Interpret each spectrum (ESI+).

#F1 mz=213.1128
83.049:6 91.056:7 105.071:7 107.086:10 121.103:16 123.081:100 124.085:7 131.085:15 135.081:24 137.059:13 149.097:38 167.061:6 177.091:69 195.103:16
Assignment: Likely formula C11H16O4 ([M+H]+, ion C11H17O4+). Retention time: 3.4 min.
Assigned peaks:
  83.049 C5H7O+
  105.071 C8H9+
  107.086 C8H11+
  123.081 C8H11O+ loss of C3H6O3
  131.085 C10H11+ loss of CH6O4
  135.081 C9H11O+ loss of C2H6O3
  137.059 C8H9O2+ loss of C3H8O2
  149.097 C10H13O+ loss of CH2O2 + H2O
  177.091 C11H13O2+ loss of 2 H2O

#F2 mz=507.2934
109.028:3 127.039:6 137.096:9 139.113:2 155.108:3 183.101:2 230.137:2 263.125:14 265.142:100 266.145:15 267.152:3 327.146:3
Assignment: Tentative composition C26H44NaO8+. Retention time: 3.5 min.
Assigned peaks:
  127.039 C6H7O3+
  137.096 C9H13O+
  263.125 C13H20NaO4+
  265.142 C13H22NaO4+

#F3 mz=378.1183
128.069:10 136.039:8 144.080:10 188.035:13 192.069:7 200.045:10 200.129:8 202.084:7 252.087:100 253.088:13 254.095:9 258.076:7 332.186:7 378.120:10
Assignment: Tentative composition C18H20NO8+. This scan alone may not settle the call. Retention time: 1.8 min.
Assigned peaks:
  136.039 C7H6NO2+
  188.035 C10H6NO3+
  252.087 C12H14NO5+
  258.076 C14H12NO4+
  378.120 C18H20NO8+ precursor

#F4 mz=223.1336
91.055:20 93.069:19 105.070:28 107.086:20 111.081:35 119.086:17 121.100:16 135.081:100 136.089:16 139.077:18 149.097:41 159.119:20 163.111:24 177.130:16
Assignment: Likely formula C13H18O3 ([M+H]+, ion C13H19O3+). Retention time: 3.2 min.
Assigned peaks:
  91.055 C7H7+
  105.070 C8H9+
  107.086 C8H11+
  111.081 C7H11O+
  119.086 C9H11+
  121.100 C9H13+
  135.081 C9H11O+ loss of C4H8O2
  136.089 C9H12O+•
  139.077 C8H11O2+ loss of C5H8O
  149.097 C10H13O+ loss of C3H6O2
  163.111 C11H15O+ loss of C2H4O2

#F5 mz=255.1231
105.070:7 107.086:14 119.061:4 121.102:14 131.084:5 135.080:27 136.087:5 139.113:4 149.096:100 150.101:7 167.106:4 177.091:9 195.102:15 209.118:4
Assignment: Likely formula C13H18O5 ([M+H]+, ion C13H19O5+). Retention time: 3.5 min.
Assigned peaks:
  105.070 C8H9+
  107.086 C8H11+
  121.102 C9H13+
  135.080 C9H11O+
  139.113 C9H15O+
  149.096 C10H13O+
  177.091 C11H13O2+ loss of C2H6O3
  195.102 C11H15O3+ loss of C2H4O2
  209.118 C12H17O3+ loss of CH2O2
Candidates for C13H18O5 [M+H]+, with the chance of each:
  3,4-dimethyl-5-carboxyethyl-2-furanbutanoic acid, Cc1c(CCCC(=O)O)oc(CCC(=O)O)c1C, p=0.25
  4-methyl-5-carboxyethyl-2-furanpentanoic acid, Cc1cc(CCCCC(=O)O)oc1CCC(=O)O, p=0.11
  CC1CCC2CC(=O)OC3OC4CCC1C23OO4, p=0.09
  CC12CCC3CCCC4CC(=O)OC(O1)C34OO2, p=0.05
  CC12OCCC3(CCCC4CC(=O)OCC43O1)O2, p=0.04
  none of these, p=0.46

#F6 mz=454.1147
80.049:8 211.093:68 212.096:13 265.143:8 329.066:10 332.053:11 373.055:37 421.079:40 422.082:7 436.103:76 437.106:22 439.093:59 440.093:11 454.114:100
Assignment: Tentative composition C21H20ClF3N3O3+. Retention time: 4.0 min.

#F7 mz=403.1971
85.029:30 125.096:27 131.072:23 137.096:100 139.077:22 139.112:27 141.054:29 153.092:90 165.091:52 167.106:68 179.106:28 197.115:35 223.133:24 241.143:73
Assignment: Likely formula C19H30O9 ([M+H]+, ion C19H31O9+). Retention time: 3.1 min.
Assigned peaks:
  85.029 C4H5O2+
  125.096 C8H13O+
  137.096 C9H13O+
  139.112 C9H15O+
  141.054 C7H9O3+
  153.092 C9H13O2+
  165.091 C10H13O2+
  167.106 C10H15O2+
  223.133 C13H19O3+
  241.143 C13H21O4+

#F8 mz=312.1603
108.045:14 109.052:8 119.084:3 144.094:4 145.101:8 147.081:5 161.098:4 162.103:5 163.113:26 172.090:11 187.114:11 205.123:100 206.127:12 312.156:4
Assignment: Likely formula C19H21NO3 ([M+H]+, ion C19H22NO3+). Retention time: 3.5 min.
Assigned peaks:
  108.045 C6H6NO+
  145.101 C11H13+
  147.081 C10H11O+
  163.113 C11H15O+
  205.123 C13H17O2+

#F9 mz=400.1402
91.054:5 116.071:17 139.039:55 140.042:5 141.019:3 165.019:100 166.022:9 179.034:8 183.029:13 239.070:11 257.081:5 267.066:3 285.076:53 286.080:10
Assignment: Likely formula C21H21NO7 ([M+H]+, ion C21H22NO7+). Likely class: Flavonoids. Retention time: 3.8 min.
Assigned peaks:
  91.054 C7H7+
  116.071 C5H10NO2+
  139.039 C7H7O3+
  165.019 C8H5O4+
  179.034 C9H7O4+
  183.029 C8H7O5+
  239.070 C15H11O3+
  257.081 C15H13O4+
  285.076 C16H13O5+

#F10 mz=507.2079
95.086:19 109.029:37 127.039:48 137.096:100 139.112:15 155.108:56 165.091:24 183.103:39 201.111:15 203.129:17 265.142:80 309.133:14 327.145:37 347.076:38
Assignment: Tentative composition C22H35O13+. Retention time: 3.8 min.
Assigned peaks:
  95.086 C7H11+
  109.029 C6H5O2+
  127.039 C6H7O3+
  137.096 C9H13O+
  139.112 C9H15O+
  155.108 C9H15O2+
  165.091 C10H13O2+
  183.103 C10H15O3+
  309.133 C16H21O6+
  327.145 C16H23O7+

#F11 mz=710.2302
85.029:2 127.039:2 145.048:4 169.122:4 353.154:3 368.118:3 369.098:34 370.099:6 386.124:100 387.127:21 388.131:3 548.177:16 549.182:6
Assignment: Losses from the precursor: C6H10O5 to 548.177, C12H20O10 to 386.124. No confident formula. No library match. Retention time: 3.4 min.

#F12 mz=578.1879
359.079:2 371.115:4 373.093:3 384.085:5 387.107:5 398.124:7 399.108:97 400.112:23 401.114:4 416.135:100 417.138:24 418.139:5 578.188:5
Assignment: Likely formula C27H31NO13 ([M+H]+, ion C27H32NO13+). Retention time: 3.7 min.
Assigned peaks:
  387.107 C20H19O8+
  398.124 C21H20NO7+
  399.108 C21H19O8+
  416.135 C21H22NO8+
  578.188 C27H32NO13+ precursor

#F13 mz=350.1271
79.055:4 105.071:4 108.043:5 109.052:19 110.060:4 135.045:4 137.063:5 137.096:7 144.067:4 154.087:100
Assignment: Tentative composition C17H21ClN3O3+. Retention time: 2.0 min.
Assigned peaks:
  105.071 C8H9+
  109.052 C3H10ClN2+
  135.045 C8H7O2+
  137.096 C9H13O+
  154.087 C8H12NO2+

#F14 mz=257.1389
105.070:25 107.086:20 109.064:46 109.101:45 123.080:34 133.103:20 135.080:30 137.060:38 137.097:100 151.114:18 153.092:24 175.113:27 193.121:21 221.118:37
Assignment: Likely formula C13H20O5 ([M+H]+, ion C13H21O5+). Retention time: 3.4 min.
Assigned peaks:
  105.070 C8H9+
  107.086 C8H11+
  109.101 C8H13+
  123.080 C8H11O+
  137.060 C8H9O2+
  137.097 C9H13O+
  153.092 C9H13O2+
  175.113 C12H15O+ loss of CH6O4
  221.118 C13H17O3+ loss of 2 H2O

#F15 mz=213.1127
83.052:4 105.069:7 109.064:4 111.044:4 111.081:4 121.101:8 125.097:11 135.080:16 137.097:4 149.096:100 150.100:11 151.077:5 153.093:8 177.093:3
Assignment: Likely formula C11H16O4 ([M+H]+, ion C11H17O4+). Retention time: 2.5 min.
Assigned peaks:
  105.069 C8H9+
  121.101 C9H13+ loss of C2H4O4
  125.097 C8H13O+ loss of C3H4O3
  135.080 C9H11O+ loss of C2H6O3
  137.097 C9H13O+ loss of C2H4O3
  149.096 C10H13O+ loss of CH2O2 + H2O
  151.077 C9H11O2+ loss of C2H6O2

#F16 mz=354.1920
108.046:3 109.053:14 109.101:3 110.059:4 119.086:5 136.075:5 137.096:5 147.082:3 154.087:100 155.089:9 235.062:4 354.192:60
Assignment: Formula candidates: C18H28NO6+, score 0.73. Assuming C18H28NO6+: assigned ions: 154.087 C8H12NO2+, 137.096 C9H13O+, 119.086 C9H11+. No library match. Retention time: 1.9 min.

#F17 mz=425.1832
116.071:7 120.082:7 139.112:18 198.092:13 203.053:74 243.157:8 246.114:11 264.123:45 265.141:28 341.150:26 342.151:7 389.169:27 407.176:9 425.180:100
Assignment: By mass alone: 139.112 C9H15O+, 116.071 C5H10NO2+. No confident formula. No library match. Retention time: 3.1 min.

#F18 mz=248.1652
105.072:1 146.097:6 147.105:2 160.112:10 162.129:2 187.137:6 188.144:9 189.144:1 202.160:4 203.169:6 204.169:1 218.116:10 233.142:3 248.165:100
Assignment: Likely formula C15H21NO2 ([M+H]+, ion C15H22NO2+). Retention time: 2.9 min.
Assigned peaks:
  146.097 C10H12N+
  147.105 C10H13N+•
  160.112 C11H14N+ loss of C4H8O2
  162.129 C11H16N+ loss of C4H6O2
  188.144 C13H18N+ loss of C2H4O2
  202.160 C14H20N+ loss of CH2O2
  233.142 C14H19NO2+•
  248.165 C15H22NO2+ precursor

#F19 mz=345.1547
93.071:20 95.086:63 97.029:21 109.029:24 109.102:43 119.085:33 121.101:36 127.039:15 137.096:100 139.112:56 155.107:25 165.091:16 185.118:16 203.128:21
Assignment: Likely formula C16H24O8 ([M+H]+, ion C16H25O8+). Retention time: 3.9 min.
Assigned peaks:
  93.071 C7H9+
  95.086 C7H11+
  97.029 C5H5O2+
  109.029 C6H5O2+
  109.102 C8H13+
  119.085 C9H11+
  121.101 C9H13+
  127.039 C6H7O3+
  137.096 C9H13O+
  139.112 C9H15O+
  155.107 C9H15O2+
  165.091 C10H13O2+
  185.118 C10H17O3+
  203.128 C10H19O4+

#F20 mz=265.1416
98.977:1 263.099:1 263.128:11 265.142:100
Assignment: The ion is C13H22NaO4+. Another ion of the same compound would help confirm this. Retention time: 3.5 min.

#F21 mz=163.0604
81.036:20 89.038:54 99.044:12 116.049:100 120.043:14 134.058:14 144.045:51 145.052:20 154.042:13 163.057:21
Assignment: Tentative composition C6H11O5+. Possibly formed in the source. Retention time: 1.4 min.

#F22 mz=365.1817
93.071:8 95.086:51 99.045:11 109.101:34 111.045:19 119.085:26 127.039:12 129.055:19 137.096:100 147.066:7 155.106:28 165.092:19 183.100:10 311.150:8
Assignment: Likely formula C16H28O9 ([M+H]+, ion C16H29O9+). Retention time: 3.9 min.
Assigned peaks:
  95.086 C7H11+
  99.045 C5H7O2+
  109.101 C8H13+
  111.045 C6H7O2+
  119.085 C9H11+
  127.039 C6H7O3+
  129.055 C6H9O3+
  137.096 C9H13O+
  147.066 C6H11O4+
  155.106 C9H15O2+
  165.092 C10H13O2+
  311.150 C16H23O6+ loss of 3 H2O
Candidates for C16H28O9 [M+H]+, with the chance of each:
  CC(=CCCC(C)CC(=O)O)C(=O)OCC(O)C(O)C(O)C(O)CO (in silico), p=0.12
  none of these, p=0.88

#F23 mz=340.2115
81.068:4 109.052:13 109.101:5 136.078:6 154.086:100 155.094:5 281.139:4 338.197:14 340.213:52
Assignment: By mass alone: 154.086 C8H12NO2+. Formula candidates: C18H30NO5+, score 0.39. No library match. Retention time: 1.9 min.

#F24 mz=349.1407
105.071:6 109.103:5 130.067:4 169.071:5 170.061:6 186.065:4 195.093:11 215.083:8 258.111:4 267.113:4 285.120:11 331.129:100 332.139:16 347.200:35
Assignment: Tentative composition C17H21N2O6+. This scan alone may not settle the call. Retention time: 3.1 min.
Assigned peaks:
  169.071 C5H13O6+
  170.061 C11H8NO+
  195.093 C13H11N2+
  267.113 C16H15N2O2+ loss of CH6O4
  285.120 C13H19NO6+•
  331.129 C17H19N2O5+ loss of H2O

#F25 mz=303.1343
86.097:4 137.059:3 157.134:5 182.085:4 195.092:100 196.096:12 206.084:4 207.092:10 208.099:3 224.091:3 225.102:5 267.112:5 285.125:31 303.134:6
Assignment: [M+H]+ of C16H18N2O4; best candidate, uncertain: Aspergillspin B, OCC(O)C(O)CC(O)c1nccc2c1[nH]c1ccccc12. Likely class: Harmala alkaloids. Retention time: 2.3 min.
Assigned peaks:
  86.097 C5H12N+
  195.092 C13H11N2+
  207.092 C14H11N2+ loss of C2H8O4
  267.112 C16H15N2O2+ loss of 2 H2O
  285.125 C16H17N2O3+ loss of H2O
  303.134 C16H19N2O4+ precursor
Candidates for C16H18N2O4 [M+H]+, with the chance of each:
  Aspergillspin B, OCC(O)C(O)CC(O)c1nccc2c1[nH]c1ccccc12, p=0.63
  none of these, p=0.37

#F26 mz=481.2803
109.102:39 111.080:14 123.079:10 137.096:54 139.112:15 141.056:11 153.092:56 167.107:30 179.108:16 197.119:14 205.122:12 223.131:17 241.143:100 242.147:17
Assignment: Possibly a dimer of the ion at 241.143. By mass alone: 139.112 C9H15O+, 137.096 C9H13O+. No confident formula. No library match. Retention time: 3.2 min.

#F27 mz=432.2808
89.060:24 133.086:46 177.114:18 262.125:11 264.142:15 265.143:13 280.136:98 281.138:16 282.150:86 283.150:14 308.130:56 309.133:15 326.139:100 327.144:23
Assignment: Tentative composition C18H42NO10+. This scan alone may not settle the call. Retention time: 3.5 min.

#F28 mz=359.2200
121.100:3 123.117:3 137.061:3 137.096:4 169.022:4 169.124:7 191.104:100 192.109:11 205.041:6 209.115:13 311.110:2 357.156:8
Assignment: Tentative composition C20H32NaO4+. Retention time: 3.6 min.
Assigned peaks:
  137.096 C9H13O+
  191.104 C10H16NaO2+
  209.115 C10H18NaO3+

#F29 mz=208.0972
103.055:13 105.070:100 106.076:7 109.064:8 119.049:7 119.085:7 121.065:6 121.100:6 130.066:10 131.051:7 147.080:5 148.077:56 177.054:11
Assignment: Likely formula C11H13NO3 ([M+H]+, ion C11H14NO3+). Retention time: 3.7 min.
Assigned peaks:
  103.055 C8H7+
  105.070 C8H9+
  109.064 C7H9O+ loss of C4H5NO2
  119.049 C8H7O+ loss of C3H7NO2
  119.085 C9H11+ loss of C2H3NO3
  121.065 C8H9O+ loss of C3H5NO2
  130.066 C9H8N+ loss of C2H6O3
  147.080 C10H11O+ loss of CH3NO2
  148.077 C9H10NO+ loss of C2H4O2
Candidates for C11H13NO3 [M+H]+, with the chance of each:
  methyl 2-oxo-2-(2-phenylethylamino)acetate, COC(=O)C(=O)NCCc1ccccc1, p=0.22
  3-oxo-3-(2-phenylethylamino)propanoic acid, O=C(O)CC(=O)NCCc1ccccc1 (in silico), p=0.14
  none of these, p=0.64

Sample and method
Source given for the study: food metagenome
Instrument: maXis
Material: raw honey, wild
Method: dilution 1x
Study: GFOP - subsets - Qemistree
MassIVE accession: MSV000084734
